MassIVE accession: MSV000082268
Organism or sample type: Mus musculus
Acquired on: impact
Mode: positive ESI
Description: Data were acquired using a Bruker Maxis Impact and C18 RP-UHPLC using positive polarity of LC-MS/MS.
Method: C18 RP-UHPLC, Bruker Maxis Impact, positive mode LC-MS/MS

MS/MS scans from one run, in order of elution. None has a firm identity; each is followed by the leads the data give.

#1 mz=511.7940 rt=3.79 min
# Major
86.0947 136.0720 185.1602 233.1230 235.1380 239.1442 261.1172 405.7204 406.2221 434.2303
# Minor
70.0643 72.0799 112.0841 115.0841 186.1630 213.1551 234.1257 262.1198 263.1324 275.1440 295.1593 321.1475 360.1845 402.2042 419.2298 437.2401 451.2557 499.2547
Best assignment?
Low-mass fragments fit 72.0799 C4H10N+, 70.0643 C4H8N+. Commonly read as 70.0643 (proline immonium), though other structures fit.

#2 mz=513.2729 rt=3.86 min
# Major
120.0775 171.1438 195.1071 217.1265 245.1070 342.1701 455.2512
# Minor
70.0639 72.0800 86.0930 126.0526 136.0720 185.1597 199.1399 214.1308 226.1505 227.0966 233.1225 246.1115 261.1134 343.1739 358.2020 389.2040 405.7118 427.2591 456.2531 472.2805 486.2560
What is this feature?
Low-mass fragments fit 72.0800 C4H10N+, 70.0639 C4H8N+.

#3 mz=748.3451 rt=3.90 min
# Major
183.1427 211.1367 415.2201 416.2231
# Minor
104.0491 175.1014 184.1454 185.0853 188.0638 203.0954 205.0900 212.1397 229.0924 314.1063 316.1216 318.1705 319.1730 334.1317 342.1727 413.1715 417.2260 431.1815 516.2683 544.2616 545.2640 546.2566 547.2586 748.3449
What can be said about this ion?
Low-mass fragments fit 104.0491 C7H6N+. Candidate ion formulas, none certain: C31H60NO15P2+, score 0.09.
